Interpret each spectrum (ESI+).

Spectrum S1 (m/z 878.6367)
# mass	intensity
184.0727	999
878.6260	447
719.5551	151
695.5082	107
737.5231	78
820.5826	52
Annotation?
Ion C50H89NO9P+, likely [M+H]+ of C50H88NO9P; structure open. Elutes at 6.4 min.
Assigned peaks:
  878.6260 precursor
  820.5826 C47H83NO8P+ loss of C3H6O
  184.0727 C5H15NO4P+

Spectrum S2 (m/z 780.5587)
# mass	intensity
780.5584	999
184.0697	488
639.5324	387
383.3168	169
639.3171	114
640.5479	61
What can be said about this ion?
Tentative composition C44H79NO8P+. Elutes at 6.6 min.

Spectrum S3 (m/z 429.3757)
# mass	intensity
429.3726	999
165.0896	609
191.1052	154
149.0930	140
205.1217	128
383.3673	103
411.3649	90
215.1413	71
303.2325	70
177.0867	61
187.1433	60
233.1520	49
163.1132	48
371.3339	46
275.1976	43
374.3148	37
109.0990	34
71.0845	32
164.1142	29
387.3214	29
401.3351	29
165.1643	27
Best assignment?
Composition C29H49O2+; not identified further. This scan alone may not settle the call. Elutes at 6.7 min.

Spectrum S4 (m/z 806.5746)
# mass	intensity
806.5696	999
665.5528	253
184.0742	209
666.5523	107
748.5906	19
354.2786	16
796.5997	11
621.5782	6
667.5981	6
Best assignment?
Tentative composition C46H81NO8P+. Class: Glycerophospholipids. Elutes at 6.7 min.
Assigned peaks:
  806.5696 precursor
  665.5528 C44H73O4+

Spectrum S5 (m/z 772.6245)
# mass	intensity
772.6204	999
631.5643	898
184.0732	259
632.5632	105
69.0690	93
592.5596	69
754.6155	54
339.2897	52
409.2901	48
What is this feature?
Tentative composition C44H87NO7P+. This scan alone may not settle the call. Elutes at 6.8 min.
Assigned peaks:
  772.6204 precursor
  632.5632 C40H74NO4+
  631.5643 C41H75O4+
  339.2897 C21H39O3+
  184.0732 C5H15NO4P+
  69.0690 C5H9+

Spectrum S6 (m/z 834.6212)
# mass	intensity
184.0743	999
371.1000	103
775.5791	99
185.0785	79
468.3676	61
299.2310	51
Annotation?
Tentative composition C47H90KNO6P+. This ion alone may not settle the call. Elutes at 6.8 min.
Assigned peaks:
  775.5791 C45H85KO5P+ loss of C2H5NO

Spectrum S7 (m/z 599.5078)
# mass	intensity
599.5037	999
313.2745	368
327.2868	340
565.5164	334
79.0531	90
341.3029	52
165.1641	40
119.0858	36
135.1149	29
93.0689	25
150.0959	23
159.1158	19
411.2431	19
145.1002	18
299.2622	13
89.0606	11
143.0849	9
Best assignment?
Precursor loses H2S to 565.5164. Small ions: 165.1641 C12H21+, 119.0858 C9H11+. Formula: undetermined. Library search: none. Elutes at 7.1 min.

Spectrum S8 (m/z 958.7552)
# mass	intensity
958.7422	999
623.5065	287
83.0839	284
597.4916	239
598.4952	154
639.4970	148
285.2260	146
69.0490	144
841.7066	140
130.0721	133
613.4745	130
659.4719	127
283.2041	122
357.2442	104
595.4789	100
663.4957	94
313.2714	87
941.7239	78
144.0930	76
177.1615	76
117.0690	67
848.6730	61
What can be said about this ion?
Precursor loses NH3 to 941.7239. Formula: undetermined. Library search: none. Elutes at 7.2 min.

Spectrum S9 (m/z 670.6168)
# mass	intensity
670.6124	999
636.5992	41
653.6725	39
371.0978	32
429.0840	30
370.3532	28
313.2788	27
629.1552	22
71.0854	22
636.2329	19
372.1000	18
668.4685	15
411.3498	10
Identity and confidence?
Composition C42H81NNaO3+; not identified further. This ion alone may not settle the call. Elutes at 7.2 min.

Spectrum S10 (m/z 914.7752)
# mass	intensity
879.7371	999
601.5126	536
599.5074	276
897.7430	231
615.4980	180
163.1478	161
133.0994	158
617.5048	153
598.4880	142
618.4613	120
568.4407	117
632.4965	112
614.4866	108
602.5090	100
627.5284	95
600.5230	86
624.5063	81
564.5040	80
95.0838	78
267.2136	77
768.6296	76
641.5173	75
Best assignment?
Precursor loses NH3 to 897.7430. Small ions: 163.1478 C12H19+. Formula: undetermined. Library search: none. Elutes at 7.3 min.

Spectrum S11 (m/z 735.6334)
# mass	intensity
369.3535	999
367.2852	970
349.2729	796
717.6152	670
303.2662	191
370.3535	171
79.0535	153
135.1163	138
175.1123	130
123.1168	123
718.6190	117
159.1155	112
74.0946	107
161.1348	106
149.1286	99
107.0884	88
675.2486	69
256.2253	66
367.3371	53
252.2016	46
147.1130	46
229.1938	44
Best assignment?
Precursor loses H2O to 717.6152. Small ions: 135.1163 C10H15+, 123.1168 C9H15+, 79.0535 C6H7+. Formula: undetermined. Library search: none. Elutes at 7.3 min.

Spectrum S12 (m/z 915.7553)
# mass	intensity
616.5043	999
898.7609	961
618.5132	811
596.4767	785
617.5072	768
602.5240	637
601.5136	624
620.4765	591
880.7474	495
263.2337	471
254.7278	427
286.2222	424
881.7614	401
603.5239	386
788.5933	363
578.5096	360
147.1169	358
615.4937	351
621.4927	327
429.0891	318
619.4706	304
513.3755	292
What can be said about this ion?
Precursor loses H2S to 881.7614. Small ions: 147.1169 C11H15+. Formula: undetermined. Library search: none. Elutes at 7.4 min.

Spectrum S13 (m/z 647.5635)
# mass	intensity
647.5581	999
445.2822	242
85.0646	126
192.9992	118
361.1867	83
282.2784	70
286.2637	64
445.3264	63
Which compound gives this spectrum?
Composition C39H76NaO5+; not identified further. This ion alone may not settle the call. Elutes at 7.4 min.

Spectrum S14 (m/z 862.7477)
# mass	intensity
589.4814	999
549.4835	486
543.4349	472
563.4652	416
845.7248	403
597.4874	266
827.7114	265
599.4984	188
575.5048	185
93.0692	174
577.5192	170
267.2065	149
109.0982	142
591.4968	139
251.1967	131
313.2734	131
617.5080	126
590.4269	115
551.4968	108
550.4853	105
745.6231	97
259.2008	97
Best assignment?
Small ions: 93.0692 C7H9+. Formula: undetermined. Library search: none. Elutes at 7.4 min.

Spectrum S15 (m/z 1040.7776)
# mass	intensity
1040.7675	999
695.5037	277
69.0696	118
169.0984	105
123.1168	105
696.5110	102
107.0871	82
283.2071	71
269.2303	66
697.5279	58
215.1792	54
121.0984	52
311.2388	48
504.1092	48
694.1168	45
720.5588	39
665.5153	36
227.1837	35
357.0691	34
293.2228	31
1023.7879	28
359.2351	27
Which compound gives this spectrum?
Small ions: 123.1168 C9H15+, 69.0696 C5H9+. Formula: undetermined. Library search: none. Elutes at 7.5 min.

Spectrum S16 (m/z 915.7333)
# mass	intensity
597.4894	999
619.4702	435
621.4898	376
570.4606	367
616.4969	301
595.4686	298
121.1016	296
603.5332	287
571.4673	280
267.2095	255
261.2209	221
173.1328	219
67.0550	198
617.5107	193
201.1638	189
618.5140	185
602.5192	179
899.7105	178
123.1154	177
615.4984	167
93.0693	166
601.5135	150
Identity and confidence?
Tentative composition C59H96NO6+. Class: Glycerolipids. The selected precursor is its M+1 isotope peak. Elutes at 7.5 min.

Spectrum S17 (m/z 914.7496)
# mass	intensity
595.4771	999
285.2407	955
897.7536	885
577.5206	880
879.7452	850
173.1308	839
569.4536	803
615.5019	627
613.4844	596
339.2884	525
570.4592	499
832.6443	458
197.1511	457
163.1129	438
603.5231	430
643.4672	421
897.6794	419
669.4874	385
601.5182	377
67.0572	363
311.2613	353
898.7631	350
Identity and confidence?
Formula: undetermined. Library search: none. Elutes at 7.5 min.

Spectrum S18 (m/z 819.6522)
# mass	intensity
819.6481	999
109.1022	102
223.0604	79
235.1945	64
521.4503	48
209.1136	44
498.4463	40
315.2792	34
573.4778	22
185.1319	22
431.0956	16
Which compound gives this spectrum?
Tentative composition C51H88NaO6+. This ion alone may not settle the call. Elutes at 7.5 min.

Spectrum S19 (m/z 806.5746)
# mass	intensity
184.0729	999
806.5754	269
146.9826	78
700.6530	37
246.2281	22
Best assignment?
Likely the lipid PC 38:6 (C46H80NO8P, [M+H]+). Elutes at 7.5 min.
Assigned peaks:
  806.5754 precursor
  184.0729 C5H15NO4P+

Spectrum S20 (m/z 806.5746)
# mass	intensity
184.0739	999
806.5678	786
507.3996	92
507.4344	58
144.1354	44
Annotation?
Ion C46H81NO8P+, likely [M+H]+ of C46H80NO8P; structure open. Class: Glycerophospholipids. Elutes at 7.6 min.
Assigned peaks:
  806.5678 precursor
  184.0739 C5H15NO4P+

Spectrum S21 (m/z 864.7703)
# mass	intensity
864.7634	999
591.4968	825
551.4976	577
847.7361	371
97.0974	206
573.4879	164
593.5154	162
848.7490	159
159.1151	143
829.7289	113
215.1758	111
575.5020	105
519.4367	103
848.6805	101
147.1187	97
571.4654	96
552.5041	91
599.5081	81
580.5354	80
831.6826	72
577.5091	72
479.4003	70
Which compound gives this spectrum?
Tentative composition C53H102NO7+. Elutes at 7.6 min.
Assigned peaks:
  864.7634 precursor
  848.7490 C53H100O7+•
  847.7361 C53H99O7+ loss of NH3
  829.7289 C53H97O6+ loss of H2O + NH3
  593.5154 C37H69O5+
  591.4968 C37H67O5+
  575.5020 C37H67O4+
  519.4367 C33H59O4+

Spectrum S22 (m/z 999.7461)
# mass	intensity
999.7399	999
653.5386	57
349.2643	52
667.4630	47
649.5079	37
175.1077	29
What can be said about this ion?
Tentative composition C65H100NaO6+. This ion alone may not settle the call. Elutes at 7.6 min.

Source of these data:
MS platform: 6560 Q-TOF LC/MS
Preparation in this study: Lipid extraction of zebrafish liver; LC-MS/MS on an Agilent 6560 ion mobility Q-TOF, MS2 acquisition of pooled QC samples.
Study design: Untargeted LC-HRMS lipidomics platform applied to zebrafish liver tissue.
Run details: run type: pooled QC
Title: Lipidomics of zebrafish liver tissues
